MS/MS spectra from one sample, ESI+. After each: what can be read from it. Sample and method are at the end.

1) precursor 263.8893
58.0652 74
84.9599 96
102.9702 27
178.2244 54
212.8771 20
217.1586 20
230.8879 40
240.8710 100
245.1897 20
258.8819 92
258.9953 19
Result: Reads as inorganic or metal-containing ion. Estimated probability 0.65. Collision energy 20.

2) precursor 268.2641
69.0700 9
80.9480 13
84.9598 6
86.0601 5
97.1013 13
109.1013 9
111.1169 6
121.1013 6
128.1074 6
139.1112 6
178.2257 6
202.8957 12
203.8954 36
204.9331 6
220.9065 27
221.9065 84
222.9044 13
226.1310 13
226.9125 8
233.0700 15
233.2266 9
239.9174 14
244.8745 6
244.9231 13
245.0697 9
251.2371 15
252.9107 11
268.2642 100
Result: Precursor loses NH3 to 251.2371, H2O + NH3 to 233.2266. Fragments with one fitting formula: 128.1074 C7H14NO+, 111.1169 C8H15+, 109.1013 C8H13+, 97.1013 C7H13+, 86.0601 C4H8NO+, 69.0700 C5H9+. Collision energy 20.

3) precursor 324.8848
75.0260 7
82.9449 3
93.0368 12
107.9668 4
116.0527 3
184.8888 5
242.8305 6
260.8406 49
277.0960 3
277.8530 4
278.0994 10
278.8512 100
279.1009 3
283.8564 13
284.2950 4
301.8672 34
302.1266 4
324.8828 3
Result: Reads as inorganic or metal-containing ion. Estimated probability 0.80. Collision energy 20.

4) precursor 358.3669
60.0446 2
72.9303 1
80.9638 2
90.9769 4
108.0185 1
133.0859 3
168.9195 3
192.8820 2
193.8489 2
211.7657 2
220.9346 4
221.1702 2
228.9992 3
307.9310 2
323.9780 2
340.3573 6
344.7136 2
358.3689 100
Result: Precursor loses H2O to 340.3573. Fragments with one fitting formula: 133.0859 C6H13O3+, 60.0446 C2H6NO+. Collision energy 20.

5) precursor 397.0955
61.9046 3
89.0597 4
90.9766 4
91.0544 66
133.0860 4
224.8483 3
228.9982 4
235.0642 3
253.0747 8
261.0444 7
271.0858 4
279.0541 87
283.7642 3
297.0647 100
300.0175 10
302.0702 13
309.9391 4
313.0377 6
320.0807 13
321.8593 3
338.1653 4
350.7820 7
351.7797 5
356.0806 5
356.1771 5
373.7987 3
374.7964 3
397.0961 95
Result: Candidate ion formulas, none certain: C20H18N2O5P+, score 0.68; C21H18ClN2O4+, score 0.12. If right, neutral C20H17N2O5P, [M+H]+. If C20H18N2O5P+: fragments: 313.0377 C15H10N2O4P+, 297.0647 C12H14N2O5P+, 279.0541 C12H12N2O4P+, 91.0544 C7H7+. Collision energy 20.

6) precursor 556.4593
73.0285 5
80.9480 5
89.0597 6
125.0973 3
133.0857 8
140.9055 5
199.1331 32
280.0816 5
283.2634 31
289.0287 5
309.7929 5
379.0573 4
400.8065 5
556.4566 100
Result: Fragments with one fitting formula: 133.0857 C6H13O3+, 89.0597 C4H9O2+, 73.0285 C3H5O2+. Collision energy 20.

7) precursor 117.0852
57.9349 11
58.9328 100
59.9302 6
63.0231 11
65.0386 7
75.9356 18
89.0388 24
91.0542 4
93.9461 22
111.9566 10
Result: Not annotated. Collision energy 80.

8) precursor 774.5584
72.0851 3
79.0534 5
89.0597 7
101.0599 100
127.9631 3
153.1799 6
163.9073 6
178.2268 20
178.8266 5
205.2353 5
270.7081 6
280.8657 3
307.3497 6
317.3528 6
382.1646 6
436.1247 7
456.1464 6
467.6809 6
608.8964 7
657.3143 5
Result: Fragments with one fitting formula: 101.0599 C5H9O2+, 89.0597 C4H9O2+. Collision energy 20.

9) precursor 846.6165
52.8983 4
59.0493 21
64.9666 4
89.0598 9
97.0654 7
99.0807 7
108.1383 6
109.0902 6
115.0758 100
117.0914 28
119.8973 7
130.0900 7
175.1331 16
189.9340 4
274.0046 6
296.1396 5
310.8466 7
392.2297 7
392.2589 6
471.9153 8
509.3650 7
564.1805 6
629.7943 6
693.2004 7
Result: Fragments with one fitting formula: 117.0914 C6H13O2+, 115.0758 C6H11O2+, 99.0807 C6H11O+, 97.0654 C6H9O+, 89.0598 C4H9O2+, 59.0493 C3H7O+. Collision energy 20.

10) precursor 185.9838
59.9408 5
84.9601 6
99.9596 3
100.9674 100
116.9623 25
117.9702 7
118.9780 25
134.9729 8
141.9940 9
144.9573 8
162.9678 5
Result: Reads as inorganic or metal-containing ion. Estimated probability 0.80. Collision energy 25.

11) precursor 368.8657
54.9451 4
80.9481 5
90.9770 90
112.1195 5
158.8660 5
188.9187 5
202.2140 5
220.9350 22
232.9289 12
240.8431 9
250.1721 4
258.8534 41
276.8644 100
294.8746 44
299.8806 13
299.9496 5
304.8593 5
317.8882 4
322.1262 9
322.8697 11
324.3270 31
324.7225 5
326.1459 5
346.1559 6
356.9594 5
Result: Reads as inorganic or metal-containing ion. Estimated probability 0.80. Collision energy 25.

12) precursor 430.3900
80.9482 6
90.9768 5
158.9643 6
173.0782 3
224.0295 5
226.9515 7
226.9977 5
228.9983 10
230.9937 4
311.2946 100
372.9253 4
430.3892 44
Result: Ion formula C25H52NO4+; adduct and structure open. This scan alone may not settle the call. Estimated probability 0.96. Collision energy 25.
Peak formulas, by exact mass: 311.2946 = C20H39O2+ | 430.3892 = C25H52NO4+ precursor

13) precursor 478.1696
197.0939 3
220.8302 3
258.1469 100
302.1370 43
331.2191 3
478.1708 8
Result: Candidate ion formulas, none certain: C16H33NO13P+, score 0.12. Precursor loses C6H8O6 to 302.1370. Collision energy 25.

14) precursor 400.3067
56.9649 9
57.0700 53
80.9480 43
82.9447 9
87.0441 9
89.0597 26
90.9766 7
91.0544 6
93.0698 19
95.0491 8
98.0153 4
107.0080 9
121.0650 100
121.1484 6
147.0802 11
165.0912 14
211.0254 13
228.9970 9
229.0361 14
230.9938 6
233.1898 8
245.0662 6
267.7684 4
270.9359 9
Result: Tentatively Triton X-45(n=4), CC(C)(C)CC(C)(C)c1ccc(OCCOCCOCCOCCO)cc1 or a related isomer (C22H38O5, [M+NH4]+). Estimated probability 0.51. Collision energy 50.
Peak formulas, by exact mass: 57.0700 = C4H9+ | 87.0441 = C4H7O2+ | 91.0544 = C7H7+ | 93.0698 = C7H9+ | 95.0491 = C6H7O+ | 121.0650 = C8H9O+ | 147.0802 = C10H11O+ | 165.0912 = C10H13O2+
Ranked candidates for C22H38O5 [M+NH4]+: Triton X-45(n=4), CC(C)(C)CC(C)(C)c1ccc(OCCOCCOCCOCCO)cc1: 0.35 | other: 0.65

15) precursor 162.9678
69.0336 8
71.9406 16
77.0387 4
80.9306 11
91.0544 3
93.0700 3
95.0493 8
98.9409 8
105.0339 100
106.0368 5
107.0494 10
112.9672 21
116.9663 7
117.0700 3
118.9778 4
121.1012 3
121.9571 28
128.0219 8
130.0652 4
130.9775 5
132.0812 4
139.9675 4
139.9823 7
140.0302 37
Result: Unassigned. Collision energy 25.

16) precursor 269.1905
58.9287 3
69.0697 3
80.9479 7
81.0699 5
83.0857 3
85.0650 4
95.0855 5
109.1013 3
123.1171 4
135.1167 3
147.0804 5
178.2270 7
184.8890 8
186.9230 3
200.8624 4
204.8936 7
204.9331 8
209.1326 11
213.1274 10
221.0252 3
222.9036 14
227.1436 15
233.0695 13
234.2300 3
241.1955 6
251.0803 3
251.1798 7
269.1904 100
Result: Tentative composition C19H25O+. Collision energy 20.

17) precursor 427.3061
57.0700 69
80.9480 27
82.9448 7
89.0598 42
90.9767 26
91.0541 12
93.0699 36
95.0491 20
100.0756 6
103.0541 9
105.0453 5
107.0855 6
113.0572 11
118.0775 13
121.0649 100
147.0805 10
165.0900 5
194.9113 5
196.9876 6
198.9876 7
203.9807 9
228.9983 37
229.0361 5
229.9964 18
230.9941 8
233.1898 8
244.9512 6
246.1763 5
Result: Likely formula C24H42O6 ([M+H]+, ion C24H43O6+). Estimated probability 0.74. Collision energy 50.
Peak formulas, by exact mass: 57.0700 = C4H9+ | 91.0541 = C7H7+ | 93.0699 = C7H9+ | 95.0491 = C6H7O+ | 103.0541 = C8H7+ | 107.0855 = C8H11+ | 118.0775 = C9H10+• | 121.0649 = C8H9O+ | 147.0805 = C10H11O+ | 233.1898 = C16H25O+
Ranked candidates for C24H42O6 [M+H]+: CC(C)(C)CC(C)(C)c1ccc(OCCOCCOCCOCCOCCO)cc1: 0.38 | CCCCCC(C)(C)c1ccc(OCCOCCOCCOCCOCCO)cc1: 0.06 | CCCCCCCCc1ccc(OCCOCCOCCOCCOCCO)cc1: 0.05 | other: 0.51

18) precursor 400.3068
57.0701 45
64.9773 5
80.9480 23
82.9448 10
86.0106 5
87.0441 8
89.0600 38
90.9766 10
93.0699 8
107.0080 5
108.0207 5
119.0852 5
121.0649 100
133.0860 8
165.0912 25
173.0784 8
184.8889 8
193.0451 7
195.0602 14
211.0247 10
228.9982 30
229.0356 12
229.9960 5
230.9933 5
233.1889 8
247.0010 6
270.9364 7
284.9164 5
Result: Tentative composition C22H42NO5+. This scan alone may not settle the call. Estimated probability 0.75. Collision energy 40.
Peak formulas, by exact mass: 57.0701 = C4H9+ | 87.0441 = C4H7O2+ | 93.0699 = C7H9+ | 119.0852 = C9H11+ | 121.0649 = C8H9O+ | 165.0912 = C10H13O2+
Ranked candidates for C22H38O5 [M+NH4]+: CC(C)CC(CC=C1CC(CO)(COC(=O)C(C)(C)C)OC1=O)CC(C)C: 0.07 | CCCCCCCCCCCCCC=C1CC(CO)(COC(C)=O)OC1=O: 0.04 | other: 0.89

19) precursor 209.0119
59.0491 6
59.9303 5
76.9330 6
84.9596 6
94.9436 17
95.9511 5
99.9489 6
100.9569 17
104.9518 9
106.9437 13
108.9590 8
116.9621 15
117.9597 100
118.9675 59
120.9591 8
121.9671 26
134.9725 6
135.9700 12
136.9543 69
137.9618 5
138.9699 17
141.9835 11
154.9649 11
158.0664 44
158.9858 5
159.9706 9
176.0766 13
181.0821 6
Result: Reads as inorganic or metal-containing ion. Estimated probability 0.80. Collision energy 40.

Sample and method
Study organism: Homo sapiens
Project: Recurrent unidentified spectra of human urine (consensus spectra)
